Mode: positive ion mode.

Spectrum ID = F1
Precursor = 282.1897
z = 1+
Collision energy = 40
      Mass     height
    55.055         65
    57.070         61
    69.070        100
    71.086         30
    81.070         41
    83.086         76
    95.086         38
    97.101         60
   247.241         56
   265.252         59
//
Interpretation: Candidate ion formulas, none certain: C12H28NO6+, score 0.34. Fragments with one fitting formula: 97.101 C7H13+, 95.086 C7H11+, 83.086 C6H11+, 81.070 C6H9+, 71.086 C5H11+, 69.070 C5H9+, 57.070 C4H9+, 55.055 C4H7+. The spectrum may be mixed. Observed at 6.7 min.

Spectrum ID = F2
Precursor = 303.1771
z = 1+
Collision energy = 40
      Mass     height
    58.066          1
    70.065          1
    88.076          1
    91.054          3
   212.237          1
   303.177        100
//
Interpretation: Fragments with one fitting formula: 91.054 C7H7+, 88.076 C4H10NO+, 70.065 C4H8N+, 58.066 C3H8N+. Possible markers: 91.054 (benzyl or tropylium), 70.065 (proline immonium). Observed at 6.7 min.

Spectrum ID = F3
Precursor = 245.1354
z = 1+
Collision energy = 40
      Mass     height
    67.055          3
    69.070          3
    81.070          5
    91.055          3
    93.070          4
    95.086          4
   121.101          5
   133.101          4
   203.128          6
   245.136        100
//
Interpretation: Candidate ion formulas, none certain: C10H22NaO5+, score 0.17. Fragments with one fitting formula: 133.101 C10H13+, 121.101 C9H13+, 95.086 C7H11+, 93.070 C7H9+, 91.055 C7H7+, 81.070 C6H9+, 69.070 C5H9+, 67.055 C5H7+. Possible markers: 91.055 (benzyl or tropylium). Observed at 6.7 min.

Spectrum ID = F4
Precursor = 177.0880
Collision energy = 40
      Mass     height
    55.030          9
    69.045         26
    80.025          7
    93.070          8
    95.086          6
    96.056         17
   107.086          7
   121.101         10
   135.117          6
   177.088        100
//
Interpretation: C7H9N6+; most likely C7H8N6 as [M+H]+. No structure assigned. Observed at 6.7 min.
Peaks: 177.088 C7H9N6+ precursor; 96.056 C4H6N3+ (C3H3N3 lost); 80.025 C3H2N3+ (C4H7N3 lost); 69.045 C3H5N2+; 55.030 C2H3N2+

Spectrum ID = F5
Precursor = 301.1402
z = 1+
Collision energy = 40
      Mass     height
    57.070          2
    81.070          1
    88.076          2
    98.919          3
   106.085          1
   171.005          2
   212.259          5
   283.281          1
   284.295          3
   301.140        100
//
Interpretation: Composition C16H22NaO4+; not identified further. Another ion of the same compound would help confirm this. Observed at 6.7 min.

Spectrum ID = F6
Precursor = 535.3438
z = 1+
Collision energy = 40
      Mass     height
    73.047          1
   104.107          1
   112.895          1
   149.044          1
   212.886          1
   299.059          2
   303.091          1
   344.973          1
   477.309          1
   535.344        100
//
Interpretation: Likely siloxane background ion. Observed at 6.7 min.

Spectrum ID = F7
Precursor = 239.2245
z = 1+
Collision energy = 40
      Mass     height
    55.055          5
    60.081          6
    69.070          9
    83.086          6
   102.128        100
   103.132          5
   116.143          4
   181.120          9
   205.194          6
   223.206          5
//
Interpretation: Fragments with one fitting formula: 102.128 C6H16N+, 60.081 C3H10N+. Observed at 6.7 min.

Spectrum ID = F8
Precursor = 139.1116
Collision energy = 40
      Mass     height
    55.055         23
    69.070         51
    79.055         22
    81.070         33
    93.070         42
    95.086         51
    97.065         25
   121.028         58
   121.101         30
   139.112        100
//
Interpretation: Composition C9H15O+; not identified further. May be an in-source fragment. Observed at 6.7 min.
Peaks: 139.112 C9H15O+ precursor; 121.101 C9H13+ (H2O lost); 97.065 C6H9O+ (C3H6 lost); 95.086 C7H11+ (C2H4O lost); 93.070 C7H9+ (C2H6O lost); 81.070 C6H9+ (C3H6O lost); 79.055 C6H7+ (C3H8O lost); 69.070 C5H9+ (C4H6O lost); 55.055 C4H7+ (C5H8O lost)

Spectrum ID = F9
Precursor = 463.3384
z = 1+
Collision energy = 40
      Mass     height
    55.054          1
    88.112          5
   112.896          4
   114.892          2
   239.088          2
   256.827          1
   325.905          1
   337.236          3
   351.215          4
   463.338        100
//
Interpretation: Ion formula probably C26H48NaO5+. Another ion of the same compound would help confirm this. Observed at 6.7 min.

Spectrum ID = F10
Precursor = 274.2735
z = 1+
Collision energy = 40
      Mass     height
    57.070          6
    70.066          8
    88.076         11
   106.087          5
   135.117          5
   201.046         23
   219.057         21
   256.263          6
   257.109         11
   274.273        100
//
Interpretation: Composition C16H36NO2+; not identified further. Observed at 6.7 min.
Peaks: 274.273 C16H36NO2+ precursor; 135.117 C10H15+; 57.070 C4H9+

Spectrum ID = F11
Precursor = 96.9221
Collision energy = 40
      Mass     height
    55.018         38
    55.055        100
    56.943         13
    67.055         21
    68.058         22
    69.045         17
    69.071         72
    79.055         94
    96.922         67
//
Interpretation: Unknown. Observed at 6.7 min.

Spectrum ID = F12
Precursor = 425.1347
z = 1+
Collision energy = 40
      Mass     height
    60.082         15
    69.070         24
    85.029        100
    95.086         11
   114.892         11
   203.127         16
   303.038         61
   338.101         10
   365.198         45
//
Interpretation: Fragments with one fitting formula: 95.086 C7H11+, 85.029 C4H5O2+, 69.070 C5H9+. Possible markers: 85.029 (the acylcarnitine marker). Observed at 6.7 min.

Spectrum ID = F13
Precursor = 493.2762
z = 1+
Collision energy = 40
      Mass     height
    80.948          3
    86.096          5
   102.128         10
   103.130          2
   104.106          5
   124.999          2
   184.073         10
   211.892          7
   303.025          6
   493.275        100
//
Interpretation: Fragments with one fitting formula: 102.128 C6H16N+, 86.096 C5H12N+. Observed at 6.7 min.

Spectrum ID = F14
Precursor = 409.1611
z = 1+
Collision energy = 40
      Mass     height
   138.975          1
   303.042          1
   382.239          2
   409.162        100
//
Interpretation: Ion formula probably C22H26NaO6+. Another ion of the same compound would help confirm this. Observed at 6.7 min.

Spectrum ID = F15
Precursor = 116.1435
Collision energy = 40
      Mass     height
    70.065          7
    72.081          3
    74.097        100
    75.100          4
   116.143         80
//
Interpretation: C7H18N+; most likely C7H17N as [M+H]+. No structure assigned. Observed at 6.7 min.
Ranked candidates for C7H17N [M+H]+: Butylisopropylamine, CCCCNC(C)C 0.17; methanidyl(dipropyl)azanium, [CH2-][NH+](CCC)CCC 0.03; other 0.80
Peaks: 116.143 C7H18N+ precursor; 74.097 C4H12N+ (C3H6 lost)

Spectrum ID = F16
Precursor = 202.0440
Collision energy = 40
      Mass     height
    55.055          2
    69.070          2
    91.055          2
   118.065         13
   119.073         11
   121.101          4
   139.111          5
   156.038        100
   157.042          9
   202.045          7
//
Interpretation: Composition C9H11ClNO2+; not identified further. The selected precursor is its M+2 isotope peak. Observed at 6.7 min.

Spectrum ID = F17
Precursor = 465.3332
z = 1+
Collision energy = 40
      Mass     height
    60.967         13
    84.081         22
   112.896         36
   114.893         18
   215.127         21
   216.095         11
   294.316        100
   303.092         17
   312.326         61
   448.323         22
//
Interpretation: Fragments with one fitting formula: 84.081 C5H10N+. Possible markers: 84.081 (lysine or pipecolate immonium). Observed at 6.7 min.

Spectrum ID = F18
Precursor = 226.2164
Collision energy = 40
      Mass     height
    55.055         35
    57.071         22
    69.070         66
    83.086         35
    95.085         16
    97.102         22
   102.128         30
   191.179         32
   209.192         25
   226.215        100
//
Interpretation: Candidate ion formulas, none certain: C14H28NO+, score 0.83. Assuming C14H28NO+: main product ions: 191.179 C14H23+, 102.128 C6H16N+, 97.102 C7H13+, 95.085 C7H11+, 83.086 C6H11+, 69.070 C5H9+, 57.071 C4H9+, 55.055 C4H7+. Losses from the precursor: H2O + NH3 to 191.179. Observed at 6.7 min.

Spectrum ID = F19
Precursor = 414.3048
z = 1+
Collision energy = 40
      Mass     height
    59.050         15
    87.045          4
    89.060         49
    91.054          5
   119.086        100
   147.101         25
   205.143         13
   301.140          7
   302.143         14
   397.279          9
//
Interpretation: C19H44NO8+; most likely C19H40O8 as [M+NH4]+. No structure assigned. The spectrum may be mixed. Observed at 6.7 min.
Peaks: 397.279 C19H41O8+ (NH3 lost); 205.143 C10H21O4+; 147.101 C7H15O3+; 119.086 C9H11+; 91.054 C7H7+; 89.060 C4H9O2+; 87.045 C4H7O2+; 59.050 C3H7O+

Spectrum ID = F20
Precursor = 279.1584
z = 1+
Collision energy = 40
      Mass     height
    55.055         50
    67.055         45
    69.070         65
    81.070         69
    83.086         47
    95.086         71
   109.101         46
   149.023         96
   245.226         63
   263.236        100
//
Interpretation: C16H23O4+; most likely C16H22O4 as [M+H]+. No structure assigned. Observed at 6.7 min.
Ranked candidates for C16H22O4 [M+H]+: Dibutyl phthalate, CCCCOC(=O)c1ccccc1C(=O)OCCCC 0.30; Diisobutyl phthalate, CC(C)COC(=O)c1ccccc1C(=O)OCC(C)C 0.11; other 0.59
Peaks: 149.023 C8H5O3+; 109.101 C8H13+; 95.086 C7H11+; 83.086 C6H11+; 81.070 C6H9+; 69.070 C5H9+; 67.055 C5H7+; 55.055 C4H7+

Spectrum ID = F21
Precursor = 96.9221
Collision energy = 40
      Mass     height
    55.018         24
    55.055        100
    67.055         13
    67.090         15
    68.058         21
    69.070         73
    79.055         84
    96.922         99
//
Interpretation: No annotation. Observed at 6.7 min.

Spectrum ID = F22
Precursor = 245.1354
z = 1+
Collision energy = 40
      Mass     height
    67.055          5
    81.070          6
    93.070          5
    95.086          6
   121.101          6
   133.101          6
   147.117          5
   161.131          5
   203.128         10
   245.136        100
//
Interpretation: Candidate ion formulas, none certain: C10H22NaO5+, score 0.09. Fragments with one fitting formula: 147.117 C11H15+, 133.101 C10H13+, 121.101 C9H13+, 95.086 C7H11+, 93.070 C7H9+, 81.070 C6H9+, 67.055 C5H7+. Observed at 6.7 min.

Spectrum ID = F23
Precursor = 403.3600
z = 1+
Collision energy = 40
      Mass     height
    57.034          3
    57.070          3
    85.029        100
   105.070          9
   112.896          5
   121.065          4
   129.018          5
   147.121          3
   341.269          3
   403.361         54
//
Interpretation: Candidate ion formulas, none certain: C24H51O2S+, score 0.11. Fragments with one fitting formula: 129.018 C5H5O4+, 105.070 C8H9+, 85.029 C4H5O2+. Observed at 6.7 min.

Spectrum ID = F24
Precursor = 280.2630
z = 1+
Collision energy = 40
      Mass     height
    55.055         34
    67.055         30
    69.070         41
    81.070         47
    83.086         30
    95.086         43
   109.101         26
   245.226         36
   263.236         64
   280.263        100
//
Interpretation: Tentatively the lipid FA 18:2 amide (C18H33NO, [M+H]+). Observed at 6.7 min.
Peaks: 280.263 C18H34NO+ precursor; 263.236 C18H31O+ (NH3 lost); 109.101 C8H13+; 95.086 C7H11+; 83.086 C6H11+; 81.070 C6H9+; 69.070 C5H9+; 67.055 C5H7+; 55.055 C4H7+

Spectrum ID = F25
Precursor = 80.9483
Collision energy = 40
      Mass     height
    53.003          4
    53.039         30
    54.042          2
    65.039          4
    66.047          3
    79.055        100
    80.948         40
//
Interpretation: Unassigned. Observed at 6.7 min.

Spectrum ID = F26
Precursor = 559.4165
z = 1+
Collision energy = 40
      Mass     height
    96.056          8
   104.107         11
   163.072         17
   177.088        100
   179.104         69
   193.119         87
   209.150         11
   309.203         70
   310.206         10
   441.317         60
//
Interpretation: Fragments with one fitting formula: 104.107 C5H14NO+, 96.056 C4H6N3+. Observed at 6.7 min.

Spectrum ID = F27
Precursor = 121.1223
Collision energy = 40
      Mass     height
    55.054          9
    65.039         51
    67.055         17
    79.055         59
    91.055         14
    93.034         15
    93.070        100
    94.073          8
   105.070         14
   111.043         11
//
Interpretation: No annotation. Observed at 6.7 min.

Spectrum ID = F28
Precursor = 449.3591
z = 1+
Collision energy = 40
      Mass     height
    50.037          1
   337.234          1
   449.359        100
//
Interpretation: C26H50NaO4+; most likely C26H50O4 as [M+Na]+. No structure assigned. Likely class: Fatty Acyls. Observed at 6.7 min.
Ranked candidates for C26H50O4 [M+Na]+: bis (2ethylhexyl) sebacate, CCCCC(CC)COC(=O)CCCCCCCCC(=O)OCC(CC)CCCC 0.16; Dioctyl sebacate, CCCCCCCCOC(=O)CCCCCCCCC(=O)OCCCCCCCC 0.12; bis(6-methylheptyl) decanedioate, CC(C)CCCCCOC(=O)CCCCCCCCC(=O)OCCCCCC(C)C 0.07; other 0.65
Peaks: 449.359 C26H50NaO4+ precursor; 337.234 C18H34NaO4+

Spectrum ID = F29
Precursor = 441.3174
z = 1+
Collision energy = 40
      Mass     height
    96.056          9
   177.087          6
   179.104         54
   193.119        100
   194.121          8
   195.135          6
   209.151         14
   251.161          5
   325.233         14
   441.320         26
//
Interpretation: Candidate ion formulas, none certain: C21H41N6O4+, score 0.08. Fragments with one fitting formula: 96.056 C4H6N3+. Observed at 6.7 min.

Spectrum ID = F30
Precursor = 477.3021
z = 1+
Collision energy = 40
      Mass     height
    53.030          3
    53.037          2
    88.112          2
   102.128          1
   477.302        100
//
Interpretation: Composition C22H46NaO9+; not identified further. Another ion of the same compound would help confirm this. Observed at 6.7 min.

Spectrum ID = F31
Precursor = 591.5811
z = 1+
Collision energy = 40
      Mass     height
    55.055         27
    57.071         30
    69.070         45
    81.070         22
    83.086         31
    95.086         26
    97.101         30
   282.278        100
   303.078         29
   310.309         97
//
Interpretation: Ion formula probably C38H75N2O2+. Observed at 6.7 min.
Peaks: 97.101 C7H13+; 95.086 C7H11+; 83.086 C6H11+; 81.070 C6H9+; 69.070 C5H9+; 57.071 C4H9+; 55.055 C4H7+

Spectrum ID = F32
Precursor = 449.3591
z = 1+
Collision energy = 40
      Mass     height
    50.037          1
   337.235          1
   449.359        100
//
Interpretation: C26H50NaO4+; most likely C26H50O4 as [M+Na]+. No structure assigned. Likely class: Fatty Acyls. Observed at 6.7 min.
Ranked candidates for C26H50O4 [M+Na]+: bis (2ethylhexyl) sebacate, CCCCC(CC)COC(=O)CCCCCCCCC(=O)OCC(CC)CCCC 0.16; Dioctyl sebacate, CCCCCCCCOC(=O)CCCCCCCCC(=O)OCCCCCCCC 0.12; bis(6-methylheptyl) decanedioate, CC(C)CCCCCOC(=O)CCCCCCCCC(=O)OCCCCCC(C)C 0.07; other 0.65
Peaks: 449.359 C26H50NaO4+ precursor; 337.235 C18H34NaO4+

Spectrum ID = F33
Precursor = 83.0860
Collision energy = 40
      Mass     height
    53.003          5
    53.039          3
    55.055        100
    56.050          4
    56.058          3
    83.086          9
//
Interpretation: Losses from the precursor: C2H4 to 55.055. Fragments with one fitting formula: 55.055 C4H7+. The spectrum may be mixed. Observed at 6.7 min.

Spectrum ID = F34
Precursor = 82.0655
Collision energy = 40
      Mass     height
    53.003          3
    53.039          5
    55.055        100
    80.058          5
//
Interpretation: Ion formula probably C5H8N+. Observed at 6.7 min.
Peaks: 55.055 C4H7+ (HCN lost); 53.039 C4H5+ (CH3N lost)

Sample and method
Species: Homo sapiens
Acquired on: Thermo Q Exactive HF-X Orbitrap
Study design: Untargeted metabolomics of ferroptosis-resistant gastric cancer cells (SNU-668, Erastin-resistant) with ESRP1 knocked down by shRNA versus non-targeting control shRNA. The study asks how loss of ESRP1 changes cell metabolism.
Strain: SNU-668 Erastin-resistant
Genotype: non-targeting control shRNA
Method: positive ion mode
Material: gastric cancer cells
This injection: sample source: NC6
Dataset: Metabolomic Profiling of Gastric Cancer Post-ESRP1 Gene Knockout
